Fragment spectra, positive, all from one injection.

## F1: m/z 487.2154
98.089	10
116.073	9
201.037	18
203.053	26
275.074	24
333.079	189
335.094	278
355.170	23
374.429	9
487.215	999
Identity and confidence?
Tentatively C=CC(C)(CCC=C(C)CO)OC1OC(COC2OCC(O)C(O)C2O)C(O)C(O)C1O or a related isomer (C21H36O11, [M+Na]+). (p = 0.52). tR 1.8 min.
Possible structures for C21H36O11 [M+Na]+ (probability): C=CC(C)(CCC=C(C)CO)OC1OC(COC2OCC(O)C(O)C2O)C(O)C(O)C1O (17%); none of these (83%)
Annotated peaks: 201.037 C6H10NaO6+; 203.053 C6H12NaO6+; 275.074 C9H16NaO8+; 333.079 C11H18NaO10+; 335.094 C11H20NaO10+; 487.215 C21H36NaO11+ (precursor)

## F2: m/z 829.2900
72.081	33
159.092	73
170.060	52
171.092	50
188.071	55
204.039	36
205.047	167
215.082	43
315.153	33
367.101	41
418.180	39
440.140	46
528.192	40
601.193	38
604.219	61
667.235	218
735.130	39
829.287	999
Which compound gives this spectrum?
Neutral losses: C6H10O5 to 667.235. Fragments with one fitting formula: 171.092 C11H11N2+, 159.092 C10H11N2+, 72.081 C4H10N+. tR 1.8 min.

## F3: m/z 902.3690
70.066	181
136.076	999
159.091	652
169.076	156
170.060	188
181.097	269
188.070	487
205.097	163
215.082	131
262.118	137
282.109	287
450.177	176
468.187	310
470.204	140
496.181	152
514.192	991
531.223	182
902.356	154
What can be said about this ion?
Fragments with one fitting formula: 159.091 C10H11N2+, 70.066 C4H8N+. tR 1.9 min.

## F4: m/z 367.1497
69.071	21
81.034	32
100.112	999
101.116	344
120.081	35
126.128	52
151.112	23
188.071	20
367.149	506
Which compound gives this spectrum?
Fragments with one fitting formula: 126.128 C8H16N+, 100.112 C6H14N+. tR 1.9 min.

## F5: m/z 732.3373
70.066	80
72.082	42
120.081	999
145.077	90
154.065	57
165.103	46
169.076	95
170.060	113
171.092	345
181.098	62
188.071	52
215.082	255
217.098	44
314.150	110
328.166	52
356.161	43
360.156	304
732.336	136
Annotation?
Fragments with one fitting formula: 171.092 C11H11N2+, 145.077 C9H9N2+, 120.081 C8H10N+, 70.066 C4H8N+. tR 1.9 min.

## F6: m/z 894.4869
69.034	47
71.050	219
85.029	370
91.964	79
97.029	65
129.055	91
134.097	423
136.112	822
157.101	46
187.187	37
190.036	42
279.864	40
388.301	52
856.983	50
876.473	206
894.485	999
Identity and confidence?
Fragments with one fitting formula: 157.101 C12H13+, 136.112 C9H14N+, 134.097 C9H12N+, 129.055 C6H9O3+, 97.029 C5H5O2+, 85.029 C4H5O2+, 71.050 C4H7O+, 69.034 C4H5O+. tR 1.9 min.

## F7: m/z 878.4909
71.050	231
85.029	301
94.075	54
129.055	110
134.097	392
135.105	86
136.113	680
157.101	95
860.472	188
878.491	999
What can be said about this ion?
Fragments with one fitting formula: 157.101 C12H13+, 136.113 C9H14N+, 134.097 C9H12N+, 129.055 C6H9O3+, 85.029 C4H5O2+, 71.050 C4H7O+. tR 1.9 min.

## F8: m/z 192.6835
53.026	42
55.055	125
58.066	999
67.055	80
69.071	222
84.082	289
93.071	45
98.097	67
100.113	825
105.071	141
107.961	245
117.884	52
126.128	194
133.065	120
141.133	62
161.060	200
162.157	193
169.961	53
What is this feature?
Unassigned. tR 1.9 min.

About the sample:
Organism: Solanum tuberosum
Acquired on: Orbitrap
Material: tuber skin (periderm)
Extract: methanol with 1% acetic acid
Keywords: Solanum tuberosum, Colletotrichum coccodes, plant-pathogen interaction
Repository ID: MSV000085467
